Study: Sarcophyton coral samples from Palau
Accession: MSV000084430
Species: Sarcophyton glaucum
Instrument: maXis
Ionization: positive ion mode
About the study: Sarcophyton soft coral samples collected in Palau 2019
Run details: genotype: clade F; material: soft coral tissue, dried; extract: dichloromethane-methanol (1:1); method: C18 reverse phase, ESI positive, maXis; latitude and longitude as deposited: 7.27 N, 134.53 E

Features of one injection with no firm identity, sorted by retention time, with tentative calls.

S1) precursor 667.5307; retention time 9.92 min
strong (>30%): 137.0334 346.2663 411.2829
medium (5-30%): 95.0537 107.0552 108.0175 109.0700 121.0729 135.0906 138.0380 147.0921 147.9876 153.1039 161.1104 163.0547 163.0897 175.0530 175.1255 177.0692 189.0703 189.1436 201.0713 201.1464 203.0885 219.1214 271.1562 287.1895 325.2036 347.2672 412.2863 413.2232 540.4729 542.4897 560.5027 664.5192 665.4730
By mass alone: 163.0547 C13H7+.

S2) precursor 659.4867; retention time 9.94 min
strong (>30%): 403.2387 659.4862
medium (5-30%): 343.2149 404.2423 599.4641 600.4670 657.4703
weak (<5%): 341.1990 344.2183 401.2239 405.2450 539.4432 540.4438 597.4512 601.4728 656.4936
Tentative composition C38H68NaO7+.

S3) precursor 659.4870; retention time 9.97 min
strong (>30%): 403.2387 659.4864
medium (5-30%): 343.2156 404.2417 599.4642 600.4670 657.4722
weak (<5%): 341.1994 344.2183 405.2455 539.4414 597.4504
Tentative composition C38H68NaO7+.

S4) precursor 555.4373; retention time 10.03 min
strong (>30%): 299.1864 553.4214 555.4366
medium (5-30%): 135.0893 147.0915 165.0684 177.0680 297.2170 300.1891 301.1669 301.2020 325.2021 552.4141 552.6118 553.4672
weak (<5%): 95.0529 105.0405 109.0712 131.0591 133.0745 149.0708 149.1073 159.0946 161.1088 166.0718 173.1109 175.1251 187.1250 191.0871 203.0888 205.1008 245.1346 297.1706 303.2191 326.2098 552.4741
Ranked ion formulas (unconfirmed): C31H59N2O6+ (score 0.37, explains 61%).

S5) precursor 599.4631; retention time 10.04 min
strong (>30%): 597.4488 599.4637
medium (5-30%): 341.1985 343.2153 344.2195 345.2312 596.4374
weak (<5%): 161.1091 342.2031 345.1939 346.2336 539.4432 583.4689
Ranked ion formulas (unconfirmed): C33H63N2O7+ (score 0.19, explains 53%).

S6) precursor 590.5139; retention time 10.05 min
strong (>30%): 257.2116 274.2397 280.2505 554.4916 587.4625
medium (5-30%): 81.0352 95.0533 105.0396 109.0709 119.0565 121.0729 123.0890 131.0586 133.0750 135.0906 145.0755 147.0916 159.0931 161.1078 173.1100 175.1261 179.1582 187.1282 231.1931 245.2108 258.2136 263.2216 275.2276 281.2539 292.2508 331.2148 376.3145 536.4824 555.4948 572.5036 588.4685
Losses from the precursor: 2 H2O to 554.4916. By mass alone: 161.1078 C10H13N2+, 145.0755 C9H9N2+.

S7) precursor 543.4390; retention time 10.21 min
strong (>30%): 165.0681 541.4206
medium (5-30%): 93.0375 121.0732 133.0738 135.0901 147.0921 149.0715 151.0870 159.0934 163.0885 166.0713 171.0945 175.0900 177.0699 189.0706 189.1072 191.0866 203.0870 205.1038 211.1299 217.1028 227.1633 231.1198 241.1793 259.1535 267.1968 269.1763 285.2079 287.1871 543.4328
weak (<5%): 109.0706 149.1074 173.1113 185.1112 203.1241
By mass alone: 151.0870 C8H11N2O+.

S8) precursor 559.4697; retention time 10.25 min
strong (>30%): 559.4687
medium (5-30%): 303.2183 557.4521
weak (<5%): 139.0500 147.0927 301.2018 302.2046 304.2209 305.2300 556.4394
Ranked ion formulas (unconfirmed): C31H63N2O6+ (score 0.20, explains 64%).

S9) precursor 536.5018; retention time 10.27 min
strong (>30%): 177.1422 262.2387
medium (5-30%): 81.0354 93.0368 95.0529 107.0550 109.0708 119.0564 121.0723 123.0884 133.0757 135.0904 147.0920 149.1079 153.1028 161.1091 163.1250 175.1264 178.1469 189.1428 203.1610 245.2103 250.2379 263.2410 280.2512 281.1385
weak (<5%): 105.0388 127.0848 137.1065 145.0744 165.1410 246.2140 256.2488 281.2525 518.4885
By mass alone: 153.1028 C8H13N2O+, 149.1079 C9H13N2+, 133.0757 C8H9N2+.

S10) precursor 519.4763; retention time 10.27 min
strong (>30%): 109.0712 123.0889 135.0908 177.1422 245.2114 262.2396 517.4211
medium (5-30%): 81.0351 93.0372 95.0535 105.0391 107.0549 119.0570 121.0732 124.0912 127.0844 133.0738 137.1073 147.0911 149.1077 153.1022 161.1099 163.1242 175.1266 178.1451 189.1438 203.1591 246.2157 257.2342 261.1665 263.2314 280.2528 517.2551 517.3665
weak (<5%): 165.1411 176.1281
By mass alone: 153.1022 C8H13N2O+, 149.1077 C9H13N2+, 137.1073 C8H13N2+.

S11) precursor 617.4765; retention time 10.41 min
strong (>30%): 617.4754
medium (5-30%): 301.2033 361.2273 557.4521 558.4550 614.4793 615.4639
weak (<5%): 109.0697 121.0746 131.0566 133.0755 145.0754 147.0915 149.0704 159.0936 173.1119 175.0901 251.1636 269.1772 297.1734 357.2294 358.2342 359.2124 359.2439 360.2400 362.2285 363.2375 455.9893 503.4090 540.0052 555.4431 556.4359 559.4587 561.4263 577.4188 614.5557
By mass alone: 145.0754 C9H9N2+, 133.0755 C8H9N2+.

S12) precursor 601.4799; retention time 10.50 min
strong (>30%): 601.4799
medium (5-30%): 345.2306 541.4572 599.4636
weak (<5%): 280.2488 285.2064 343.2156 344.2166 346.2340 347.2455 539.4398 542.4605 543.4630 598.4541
Losses from the precursor: C2H4O2 to 541.4572. Ranked ion formulas (unconfirmed): C33H65N2O7+ (score 0.16, explains 55%).

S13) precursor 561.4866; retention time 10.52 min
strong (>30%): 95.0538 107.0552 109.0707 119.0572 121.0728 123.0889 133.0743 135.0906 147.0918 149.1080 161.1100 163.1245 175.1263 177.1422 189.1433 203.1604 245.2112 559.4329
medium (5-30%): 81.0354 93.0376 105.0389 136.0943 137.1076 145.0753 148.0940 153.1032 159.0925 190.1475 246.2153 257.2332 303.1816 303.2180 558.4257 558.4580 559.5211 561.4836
By mass alone: 137.1076 C8H13N2+.

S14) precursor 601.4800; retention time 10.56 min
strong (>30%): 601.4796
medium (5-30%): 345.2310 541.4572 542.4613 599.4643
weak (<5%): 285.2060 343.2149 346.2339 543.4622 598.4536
Losses from the precursor: C2H4O2 to 541.4572. Ranked ion formulas (unconfirmed): C33H65N2O7+ (score 0.13, explains 64%).

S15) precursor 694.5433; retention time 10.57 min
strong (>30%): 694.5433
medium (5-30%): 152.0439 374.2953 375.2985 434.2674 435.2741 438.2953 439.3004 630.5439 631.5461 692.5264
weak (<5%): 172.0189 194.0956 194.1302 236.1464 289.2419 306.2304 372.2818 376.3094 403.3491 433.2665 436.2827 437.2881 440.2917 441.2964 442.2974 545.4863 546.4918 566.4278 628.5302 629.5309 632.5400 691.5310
Likely inorganic or metal-containing ion. This scan alone may not settle the call.

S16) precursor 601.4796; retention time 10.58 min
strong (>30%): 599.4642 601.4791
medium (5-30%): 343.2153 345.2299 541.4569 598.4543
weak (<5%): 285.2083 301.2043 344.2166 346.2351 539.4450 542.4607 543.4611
Losses from the precursor: C2H4O2 to 541.4569. Ranked ion formulas (unconfirmed): C33H65N2O7+ (score 0.11, explains 57%).
